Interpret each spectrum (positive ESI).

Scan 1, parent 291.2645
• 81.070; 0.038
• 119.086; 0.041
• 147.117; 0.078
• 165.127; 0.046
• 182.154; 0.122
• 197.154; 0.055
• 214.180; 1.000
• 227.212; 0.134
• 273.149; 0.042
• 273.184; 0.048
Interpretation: Tentative formulas, best first: C15H35N2O3+ (score 0.14, explains 62%). Observed at 7.7 min.

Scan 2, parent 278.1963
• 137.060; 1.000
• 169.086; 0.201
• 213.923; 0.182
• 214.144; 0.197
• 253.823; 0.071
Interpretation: Best ion formula, uncertain: C13H28NO5+. Another ion of the same compound would help confirm this. Observed at 5.4 min.

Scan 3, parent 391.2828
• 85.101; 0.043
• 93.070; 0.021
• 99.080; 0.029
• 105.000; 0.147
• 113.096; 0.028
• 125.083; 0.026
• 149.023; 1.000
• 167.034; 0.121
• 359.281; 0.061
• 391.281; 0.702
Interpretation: Best ion formula, uncertain: C22H40NaO4+. This scan alone may not settle the call. Observed at 10.9 min.

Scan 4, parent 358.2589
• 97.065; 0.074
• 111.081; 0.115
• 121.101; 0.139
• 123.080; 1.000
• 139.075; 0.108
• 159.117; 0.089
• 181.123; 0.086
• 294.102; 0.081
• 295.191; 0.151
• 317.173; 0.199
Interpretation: Main product ions: 295.191 C17H27O4+, 123.080 C8H11O+. Best ion formula, uncertain: C19H36NO5+. Observed at 7.9 min.

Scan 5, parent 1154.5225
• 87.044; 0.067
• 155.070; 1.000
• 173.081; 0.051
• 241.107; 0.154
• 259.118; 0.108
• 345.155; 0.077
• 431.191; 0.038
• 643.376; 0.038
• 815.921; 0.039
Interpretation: Peaks explained: 259.118 C12H19O6+, 241.107 C12H17O5+, 155.070 C8H11O3+. Likely formula C52H80O27 ([M+NH4]+, ion C52H84NO27+). Likely class: Carboxylic acids and derivatives. Observed at 10.2 min.
Structure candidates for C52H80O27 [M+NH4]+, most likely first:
  CC(O)CC(=O)OC(C)CC(=O)OC(C)CC(=O)OC(C)CC(=O)OC(C)CC(=O)OC(C)CC(=O)OC(C)CC(=O)OC(C)CC(=O)OC(C)CC(=O)OC(C)CC(=O)OC(C)CC(=O)OC(C)CC(=O)OC(C)CC(=O)O (in silico) 0.19
  other 0.81

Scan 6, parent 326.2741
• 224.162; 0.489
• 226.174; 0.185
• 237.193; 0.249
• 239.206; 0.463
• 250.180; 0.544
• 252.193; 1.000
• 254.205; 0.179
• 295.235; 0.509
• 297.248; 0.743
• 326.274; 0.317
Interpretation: Unassigned. Observed at 4.1 min.

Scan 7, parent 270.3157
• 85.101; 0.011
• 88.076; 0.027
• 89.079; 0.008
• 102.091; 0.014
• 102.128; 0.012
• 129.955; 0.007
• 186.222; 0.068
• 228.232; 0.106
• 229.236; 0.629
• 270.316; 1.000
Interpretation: Composition C18H40N+; not identified further. Observed at 10.7 min.

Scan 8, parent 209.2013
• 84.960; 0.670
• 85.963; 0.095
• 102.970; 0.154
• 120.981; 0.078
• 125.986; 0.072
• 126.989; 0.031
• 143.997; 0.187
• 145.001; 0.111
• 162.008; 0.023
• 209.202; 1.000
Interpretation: Best ion formula, uncertain: C13H25N2+. Another ion of the same compound would help confirm this. Some main peaks are unassigned, so the spectrum may be mixed. Observed at 7.6 min.

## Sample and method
Source given for the study: environmental samples
Mass spectrometer: Q Exactive
Method: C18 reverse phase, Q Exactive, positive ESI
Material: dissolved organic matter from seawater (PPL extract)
Extract: solid phase extraction (PPL), methanol
Study: Lab ETNP 2017 and 2018
Accession: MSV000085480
